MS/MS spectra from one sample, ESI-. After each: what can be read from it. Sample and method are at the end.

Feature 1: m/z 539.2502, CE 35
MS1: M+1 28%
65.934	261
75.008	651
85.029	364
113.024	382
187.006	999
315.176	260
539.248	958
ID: Ion formula C27H39O11-; adduct and structure open. This scan alone may not settle the call. RT = 444 s

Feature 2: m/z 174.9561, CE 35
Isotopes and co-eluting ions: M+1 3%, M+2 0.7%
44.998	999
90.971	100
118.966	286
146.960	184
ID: Likely inorganic or metal-containing ion. Confidence 0.80. RT = 446 s

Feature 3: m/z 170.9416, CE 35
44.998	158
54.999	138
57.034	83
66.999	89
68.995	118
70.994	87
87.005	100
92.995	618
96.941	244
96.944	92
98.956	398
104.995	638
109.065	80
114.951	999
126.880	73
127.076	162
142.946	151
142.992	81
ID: Unassigned. The spectrum may be mixed. RT = 445 s

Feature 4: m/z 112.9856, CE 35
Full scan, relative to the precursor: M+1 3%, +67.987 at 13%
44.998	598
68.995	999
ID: Likely Trifluoroacetic acid, O=C(O)C(F)(F)F (C2HF3O2, [M-H]-). Class: Carboxylic acids and derivatives. Confidence 0.81. RT = 447 s.
Chance of each structure for C2HF3O2 [M-H]-: Trifluoroacetic acid, O=C(O)C(F)(F)F: 81%; other: 19%
Peak assignments: m/z 68.995 CF3-

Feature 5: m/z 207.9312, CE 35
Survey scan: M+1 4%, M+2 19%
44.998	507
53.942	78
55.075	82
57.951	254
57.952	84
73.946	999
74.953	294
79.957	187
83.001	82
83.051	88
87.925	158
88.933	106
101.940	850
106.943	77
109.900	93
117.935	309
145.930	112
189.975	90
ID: Likely inorganic or metal-containing ion. Confidence 0.80. RT = 445 s

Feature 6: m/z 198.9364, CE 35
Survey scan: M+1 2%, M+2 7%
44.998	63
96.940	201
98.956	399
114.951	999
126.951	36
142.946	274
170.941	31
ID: Likely inorganic or metal-containing ion. Confidence 0.80. RT = 447 s

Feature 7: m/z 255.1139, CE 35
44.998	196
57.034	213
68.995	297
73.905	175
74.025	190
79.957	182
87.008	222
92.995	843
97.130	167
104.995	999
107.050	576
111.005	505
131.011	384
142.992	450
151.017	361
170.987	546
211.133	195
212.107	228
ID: Ion formula C15H15N2O2-; adduct and structure open. This scan alone may not settle the call. Some main peaks are unassigned, so the spectrum may be mixed. The spectrum may be mixed. RT = 448 s

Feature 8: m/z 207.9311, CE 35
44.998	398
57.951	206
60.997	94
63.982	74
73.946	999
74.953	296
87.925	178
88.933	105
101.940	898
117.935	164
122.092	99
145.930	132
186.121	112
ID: Likely inorganic or metal-containing ion. Confidence 0.80. RT = 448 s

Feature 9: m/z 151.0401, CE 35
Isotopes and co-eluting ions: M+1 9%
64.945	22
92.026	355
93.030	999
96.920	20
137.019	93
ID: C8H7O3-; most likely C8H8O3 as [M-H]-. No structure assigned. Some main peaks are unassigned, so the spectrum may be mixed. RT = 448 s

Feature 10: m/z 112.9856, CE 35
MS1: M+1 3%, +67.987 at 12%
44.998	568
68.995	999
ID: Likely Trifluoroacetic acid, O=C(O)C(F)(F)F (C2HF3O2, [M-H]-). Class: Carboxylic acids and derivatives. Confidence 0.81. RT = 444 s.
Chance of each structure for C2HF3O2 [M-H]-: Trifluoroacetic acid, O=C(O)C(F)(F)F: 81%; other: 19%
Peak assignments: m/z 68.995 CF3-

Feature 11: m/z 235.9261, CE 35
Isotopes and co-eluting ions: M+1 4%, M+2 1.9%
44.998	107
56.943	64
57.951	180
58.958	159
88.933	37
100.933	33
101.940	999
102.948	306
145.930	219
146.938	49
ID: Likely inorganic or metal-containing ion. Confidence 0.80. RT = 445 s

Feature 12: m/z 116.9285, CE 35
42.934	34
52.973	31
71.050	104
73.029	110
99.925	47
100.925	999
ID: Likely inorganic or metal-containing ion. Confidence 0.80. RT = 447 s

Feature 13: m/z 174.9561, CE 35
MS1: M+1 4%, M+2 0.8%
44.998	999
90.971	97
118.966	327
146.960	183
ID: Likely inorganic or metal-containing ion. Confidence 0.80. RT = 449 s

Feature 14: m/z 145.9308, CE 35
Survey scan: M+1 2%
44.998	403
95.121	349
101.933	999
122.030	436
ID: Likely inorganic or metal-containing ion. This scan alone may not settle the call. Confidence 0.78. RT = 445 s

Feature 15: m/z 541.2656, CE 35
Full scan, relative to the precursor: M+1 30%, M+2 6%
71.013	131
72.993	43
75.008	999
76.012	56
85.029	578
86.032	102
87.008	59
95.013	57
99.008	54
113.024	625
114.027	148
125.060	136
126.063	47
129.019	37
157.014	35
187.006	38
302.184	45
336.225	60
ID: C27H41O11-; most likely C27H42O11 as [M-H]-. No structure assigned. Class: Steroids and steroid derivatives. Confidence 0.85. RT = 444 s.
Chance of each structure for C27H42O11 [M-H]-: Cortolone-3-glucuronide, CC12CC(OC3OC(C(=O)O)C(O)C(O)C3O)CCC1CCC1C2C(=O)CC2(C)C1CCC2(O)C(O)CO: 24%; CC12CCC(O)CC1CCC1C2C(O)CC2(C)C1CCC2(O)C(=O)COC1OC(C(=O)O)C(O)C(O)C1O: 13%; CC12CCC(OC3OC(C(=O)O)C(O)C(O)C3O)CC1CCC1C2C(O)CC2(C)C1CCC2(O)C(=O)CO: 13%; other: 50%
Peak assignments: m/z 71.013 C3H3O2-; m/z 72.993 C2HO3-; m/z 75.008 C2H3O3-; m/z 85.029 C4H5O2-; m/z 87.008 C3H3O3-; m/z 95.013 C5H3O2-; m/z 99.008 C4H3O3-; m/z 113.024 C5H5O3-; m/z 125.060 C7H9O2-

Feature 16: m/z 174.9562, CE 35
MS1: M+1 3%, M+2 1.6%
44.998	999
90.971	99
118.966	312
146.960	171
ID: Likely inorganic or metal-containing ion. Confidence 0.80. RT = 442 s

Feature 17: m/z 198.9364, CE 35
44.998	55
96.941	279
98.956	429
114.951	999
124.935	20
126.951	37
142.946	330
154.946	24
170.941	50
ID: Likely inorganic or metal-containing ion. Confidence 0.80. RT = 443 s

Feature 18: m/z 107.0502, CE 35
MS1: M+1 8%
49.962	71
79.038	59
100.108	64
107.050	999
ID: Ion formula probably C7H7O-. May be an in-source fragment. RT = 444 s

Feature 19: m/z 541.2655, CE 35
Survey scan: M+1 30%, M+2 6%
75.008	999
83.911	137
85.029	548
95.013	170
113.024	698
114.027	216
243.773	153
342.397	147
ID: C27H41O11-; most likely C27H42O11 as [M-H]-. No structure assigned. Class: Steroids and steroid derivatives. Confidence 0.83. RT = 444 s.
Chance of each structure for C27H42O11 [M-H]-: Cortolone-3-glucuronide, CC12CC(OC3OC(C(=O)O)C(O)C(O)C3O)CCC1CCC1C2C(=O)CC2(C)C1CCC2(O)C(O)CO: 24%; CC12CCC(O)CC1CCC1C2C(O)CC2(C)C1CCC2(O)C(=O)COC1OC(C(=O)O)C(O)C(O)C1O: 13%; CC12CCC(OC3OC(C(=O)O)C(O)C(O)C3O)CC1CCC1C2C(O)CC2(C)C1CCC2(O)C(=O)CO: 13%; other: 50%
Peak assignments: m/z 75.008 C2H3O3-; m/z 85.029 C4H5O2-; m/z 95.013 C5H3O2-; m/z 113.024 C5H5O3-

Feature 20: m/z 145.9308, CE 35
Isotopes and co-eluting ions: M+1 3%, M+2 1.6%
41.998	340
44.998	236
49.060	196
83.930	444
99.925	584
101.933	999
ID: Likely inorganic or metal-containing ion. Confidence 0.80. RT = 448 s

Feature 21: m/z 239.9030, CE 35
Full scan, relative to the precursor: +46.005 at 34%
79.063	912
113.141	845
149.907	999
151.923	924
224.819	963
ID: Likely inorganic or metal-containing ion. Confidence 0.65. RT = 447 s

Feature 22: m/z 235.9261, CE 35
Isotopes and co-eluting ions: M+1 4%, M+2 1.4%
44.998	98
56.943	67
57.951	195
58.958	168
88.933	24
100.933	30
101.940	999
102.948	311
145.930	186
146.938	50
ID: Likely inorganic or metal-containing ion. Confidence 0.80. RT = 449 s

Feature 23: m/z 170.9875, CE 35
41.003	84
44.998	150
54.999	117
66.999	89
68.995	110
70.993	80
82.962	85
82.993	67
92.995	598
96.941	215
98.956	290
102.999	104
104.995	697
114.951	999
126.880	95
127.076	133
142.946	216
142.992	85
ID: Ion formula probably C5F5O-. This spectrum alone may not be enough to confirm it. Some main peaks are unassigned, so the spectrum may be mixed. The spectrum may be mixed. RT = 447 s

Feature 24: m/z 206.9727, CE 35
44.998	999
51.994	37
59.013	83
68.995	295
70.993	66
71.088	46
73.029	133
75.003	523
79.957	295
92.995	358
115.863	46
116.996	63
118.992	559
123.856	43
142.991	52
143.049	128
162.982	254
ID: Not annotated. The spectrum may be mixed. RT = 448 s

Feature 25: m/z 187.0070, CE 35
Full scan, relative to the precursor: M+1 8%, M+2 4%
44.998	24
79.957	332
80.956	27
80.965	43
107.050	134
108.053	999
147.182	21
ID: Ion formula C7H7O4S-; adduct and structure open. Some main peaks are unassigned, so the spectrum may be mixed. RT = 446 s

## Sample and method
Species: Homo sapiens
Instrument: Thermo Orbitrap Fusion Lumos Tribrid
This injection: time: day 28 after CAR T infusion; clinical group: leukemia, long-term responder to CD19 CAR T therapy; method: reversed-phase negative; material: bone marrow serum; treatment: CD19 CAR T cell therapy; sample source: Bone marrow serum
Dataset: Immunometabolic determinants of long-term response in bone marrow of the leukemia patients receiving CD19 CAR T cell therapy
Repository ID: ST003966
